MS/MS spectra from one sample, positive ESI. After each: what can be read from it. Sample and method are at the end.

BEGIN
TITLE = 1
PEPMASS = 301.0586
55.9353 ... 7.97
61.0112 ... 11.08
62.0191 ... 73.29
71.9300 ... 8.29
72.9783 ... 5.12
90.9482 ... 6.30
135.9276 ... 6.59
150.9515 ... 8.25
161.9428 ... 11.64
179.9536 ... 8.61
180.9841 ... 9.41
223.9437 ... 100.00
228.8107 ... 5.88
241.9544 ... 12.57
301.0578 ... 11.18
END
Ion formula probably C13H14KN2O4+. Another ion of the same compound would help confirm this. Much of the strong signal is not assigned to this ion. Retention 73 s.

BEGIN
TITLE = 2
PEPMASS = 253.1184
50.0717 ... 3.71
57.0371 ... 3.92
72.0449 ... 26.54 (C3H6NO+)
114.0547 ... 100.00 (C5H8NO2+)
136.9705 ... 4.87
140.0706 ... 13.48 (C7H10NO2+)
171.1467 ... 4.57
176.0706 ... 6.38 (C10H10NO2+ (C2H7NO2 lost))
192.9622 ... 5.96
194.0805 ... 4.41 (C10H12NO3+ (C2H5NO lost))
212.1286 ... 4.36
END
Ion C12H17N2O4+, likely [M+H]+ of C12H16N2O4; structure open. Estimated probability 0.85. Retention 69 s.

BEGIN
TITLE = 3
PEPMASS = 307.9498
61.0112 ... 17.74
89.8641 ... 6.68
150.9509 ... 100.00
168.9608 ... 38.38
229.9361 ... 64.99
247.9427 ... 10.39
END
Reads as inorganic or metal-containing ion. Estimated probability 0.80. Retention 22 s.

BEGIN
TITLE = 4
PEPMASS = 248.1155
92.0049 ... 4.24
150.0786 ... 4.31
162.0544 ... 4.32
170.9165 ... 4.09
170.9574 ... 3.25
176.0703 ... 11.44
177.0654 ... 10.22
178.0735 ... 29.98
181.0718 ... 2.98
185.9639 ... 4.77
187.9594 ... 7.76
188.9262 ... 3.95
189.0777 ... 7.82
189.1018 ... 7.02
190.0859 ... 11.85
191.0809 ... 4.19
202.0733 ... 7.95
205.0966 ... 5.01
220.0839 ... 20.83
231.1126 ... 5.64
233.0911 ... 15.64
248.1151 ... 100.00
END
Probably not a sample metabolite as such: calcium adduct ion, CaC9H22NO4+. Estimated probability 0.77. Retention 71 s.

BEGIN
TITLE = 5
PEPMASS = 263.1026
69.9327 ... 4.87
87.9540 ... 5.49
100.9482 ... 5.77
101.0034 ... 25.93
176.0705 ... 9.79 (C10H10NO2+ (C3H5NO2 lost))
192.0650 ... 7.66 (C10H10NO3+ (C3H5NO lost))
203.0816 ... 8.38 (C11H11N2O2+ (C2H4O2 lost))
204.0656 ... 100.00 (C11H10NO3+ (C2H5NO lost))
221.0929 ... 34.84 (C11H13N2O3+ (C2H2O lost))
263.1011 ... 16.89 (precursor)
END
Ion C13H15N2O4+, likely [M+H]+ of C13H14N2O4; structure open. Estimated probability 0.75. Retention 72 s.

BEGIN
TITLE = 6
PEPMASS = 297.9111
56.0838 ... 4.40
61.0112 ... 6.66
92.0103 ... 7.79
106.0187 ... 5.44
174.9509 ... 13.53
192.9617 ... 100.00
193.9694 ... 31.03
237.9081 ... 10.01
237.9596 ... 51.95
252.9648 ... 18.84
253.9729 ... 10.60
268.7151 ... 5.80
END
Reads as inorganic or metal-containing ion. Estimated probability 0.80. Retention 33 s.

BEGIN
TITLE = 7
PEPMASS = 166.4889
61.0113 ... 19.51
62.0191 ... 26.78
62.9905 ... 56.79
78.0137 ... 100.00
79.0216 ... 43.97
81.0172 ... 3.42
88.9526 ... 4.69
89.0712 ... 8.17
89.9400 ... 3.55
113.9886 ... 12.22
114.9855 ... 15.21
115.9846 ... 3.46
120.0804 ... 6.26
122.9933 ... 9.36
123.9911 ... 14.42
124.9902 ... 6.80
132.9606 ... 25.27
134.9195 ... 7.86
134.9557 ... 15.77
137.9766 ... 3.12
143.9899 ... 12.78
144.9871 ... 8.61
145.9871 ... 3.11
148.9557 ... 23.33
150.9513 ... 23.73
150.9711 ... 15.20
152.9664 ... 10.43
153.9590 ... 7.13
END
No confident match or formula. Retention 27 s.

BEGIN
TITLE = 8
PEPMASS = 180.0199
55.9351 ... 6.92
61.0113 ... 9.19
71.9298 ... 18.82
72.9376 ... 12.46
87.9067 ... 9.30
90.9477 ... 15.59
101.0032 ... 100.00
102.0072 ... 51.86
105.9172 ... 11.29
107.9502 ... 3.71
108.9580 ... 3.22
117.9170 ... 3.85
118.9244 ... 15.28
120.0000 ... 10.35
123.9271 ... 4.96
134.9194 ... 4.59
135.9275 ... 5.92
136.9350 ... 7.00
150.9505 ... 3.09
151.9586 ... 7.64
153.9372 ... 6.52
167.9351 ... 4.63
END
Ion formula probably C5H7N3NaOS+. Retention 27 s.

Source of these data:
Mass spectrometer: LTQ Orbitrap
Preparation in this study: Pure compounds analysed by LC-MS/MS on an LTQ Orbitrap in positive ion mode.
This injection: method: LTQ Orbitrap, positive mode; run type: standard; material: pure plant-isolated natural compound
Study: MSMS-Chooser-[PF078-Stds-01]
Accession: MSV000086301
